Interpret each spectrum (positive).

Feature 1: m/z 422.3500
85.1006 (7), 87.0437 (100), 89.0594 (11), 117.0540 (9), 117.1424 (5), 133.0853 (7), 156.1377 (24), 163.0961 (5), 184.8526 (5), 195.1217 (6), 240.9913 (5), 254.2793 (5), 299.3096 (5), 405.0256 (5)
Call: Low-mass fragments fit 156.1377 C9H18NO+, 133.0853 C6H13O3+, 117.0540 C5H9O3+, 89.0594 C4H9O2+, 87.0437 C4H7O2+, 85.1006 C6H13+. Formula: undetermined. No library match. It comes off at 11.2 min.

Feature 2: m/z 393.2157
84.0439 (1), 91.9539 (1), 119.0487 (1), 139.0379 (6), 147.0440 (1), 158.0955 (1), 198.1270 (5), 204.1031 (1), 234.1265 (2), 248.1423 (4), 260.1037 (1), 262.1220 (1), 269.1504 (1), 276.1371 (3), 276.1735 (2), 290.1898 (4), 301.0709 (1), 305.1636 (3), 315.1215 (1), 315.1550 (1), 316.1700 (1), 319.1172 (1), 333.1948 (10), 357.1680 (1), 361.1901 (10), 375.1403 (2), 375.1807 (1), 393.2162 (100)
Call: C24H29N2O3+; most likely C24H28N2O3 as [M+H]+. No structure assigned. It comes off at 6.0 min.
Peak assignments: 84.0439 C4H6NO+; 119.0487 C8H7O+; 139.0379 C7H7O3+; 147.0440 C9H7O2+; 158.0955 C11H12N+; 198.1270 C14H16N+; 234.1265 C17H16N+; 248.1423 C18H18N+; 262.1220 C18H16NO+; 276.1371 C19H18NO+; 276.1735 C20H22N+; 290.1898 C21H24N+; 305.1636 C20H21N2O+ loss of C4H8O2; 333.1948 C22H25N2O+ loss of C2H4O2; 361.1901 C23H25N2O2+ loss of CH4O; 375.1807 C24H25NO3+•; 393.2162 C24H29N2O3+ (precursor)

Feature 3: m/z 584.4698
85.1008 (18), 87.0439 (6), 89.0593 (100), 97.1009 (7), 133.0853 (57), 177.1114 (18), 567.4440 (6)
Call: [M+NH4]+ of C30H62O9; a weak lead is CCCCCCCCCCCCCCOCCOCCOCCOCCOCCOCCOCCOCCO or something close to it. Likely class: Organooxygen compounds. It comes off at 11.3 min.
Peak assignments: 85.1008 C6H13+; 87.0439 C4H7O2+; 89.0593 C4H9O2+; 97.1009 C7H13+; 133.0853 C6H13O3+; 177.1114 C8H17O4+; 567.4440 C30H63O9+ loss of NH3
Ranked candidates for C30H62O9 [M+NH4]+: CCCCCCCCCCCCCCOCCOCCOCCOCCOCCOCCOCCOCCO: 65%; none of these: 35%

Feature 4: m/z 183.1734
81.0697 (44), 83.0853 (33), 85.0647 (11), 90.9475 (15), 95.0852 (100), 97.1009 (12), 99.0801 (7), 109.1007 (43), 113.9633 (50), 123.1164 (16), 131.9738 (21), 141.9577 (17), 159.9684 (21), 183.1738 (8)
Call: C12H23O+; most likely C12H22O as [M+H]+. No structure assigned. It comes off at 9.3 min.
Peak assignments: 81.0697 C6H9+; 83.0853 C6H11+; 85.0647 C5H9O+ loss of C7H14; 95.0852 C7H11+ loss of C5H12O; 97.1009 C7H13+ loss of C5H10O; 99.0801 C6H11O+ loss of C6H12; 109.1007 C8H13+ loss of C4H10O; 123.1164 C9H15+ loss of C3H8O; 183.1738 C12H23O+ (precursor)

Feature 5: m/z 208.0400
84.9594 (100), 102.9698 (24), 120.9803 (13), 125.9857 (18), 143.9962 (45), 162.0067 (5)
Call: Reads as inorganic or metal-containing ion. It comes off at 6.4 min.

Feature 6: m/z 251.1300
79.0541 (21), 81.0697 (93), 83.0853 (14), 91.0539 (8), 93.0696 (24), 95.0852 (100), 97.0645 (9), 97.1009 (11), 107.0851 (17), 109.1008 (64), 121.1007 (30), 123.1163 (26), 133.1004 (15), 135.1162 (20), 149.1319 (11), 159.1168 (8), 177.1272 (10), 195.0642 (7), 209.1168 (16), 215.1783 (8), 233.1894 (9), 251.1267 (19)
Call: Ranked ion formulas (unconfirmed): C11H23O4S+, score 0.79. The first would be C11H22O4S as [M+H]+. If C11H23O4S+: fragment formulas: 149.1319 C11H17+, 135.1162 C10H15+, 133.1004 C10H13+, 123.1163 C9H15+, 121.1007 C9H13+, 109.1008 C8H13+, 107.0851 C8H11+, 97.1009 C7H13+, 97.0645 C6H9O+, 95.0852 C7H11+, 93.0696 C7H9+, 91.0539 C7H7+, 83.0853 C6H11+, 81.0697 C6H9+, 79.0541 C6H7+. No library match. It comes off at 9.7 min.

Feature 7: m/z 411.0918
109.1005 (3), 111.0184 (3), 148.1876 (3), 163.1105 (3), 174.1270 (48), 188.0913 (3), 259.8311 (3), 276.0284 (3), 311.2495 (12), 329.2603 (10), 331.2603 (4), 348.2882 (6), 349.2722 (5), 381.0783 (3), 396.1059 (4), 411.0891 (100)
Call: Low-mass fragments fit 174.1270 C12H16N+, 111.0184 C4H3N2O2+, 109.1005 C8H13+. Formula: undetermined. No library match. It comes off at 10.5 min.

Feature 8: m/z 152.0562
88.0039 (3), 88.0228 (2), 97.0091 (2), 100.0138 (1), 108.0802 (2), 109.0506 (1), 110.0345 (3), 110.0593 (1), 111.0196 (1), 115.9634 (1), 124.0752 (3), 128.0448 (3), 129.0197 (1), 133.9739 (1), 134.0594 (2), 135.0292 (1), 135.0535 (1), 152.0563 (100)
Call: Ion formula C5H6N5O+; adduct and structure open. It comes off at 0.7 min.

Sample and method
Source given for the study: environmental samples
Acquired on: Q Exactive
Preparation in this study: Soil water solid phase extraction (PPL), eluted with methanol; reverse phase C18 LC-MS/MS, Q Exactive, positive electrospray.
Extract: solid phase extraction (PPL), methanol
Setting: Amazon rain-forest soil
Material: soil dissolved organic matter
Method: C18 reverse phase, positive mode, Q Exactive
Study: Soil DOM
Repository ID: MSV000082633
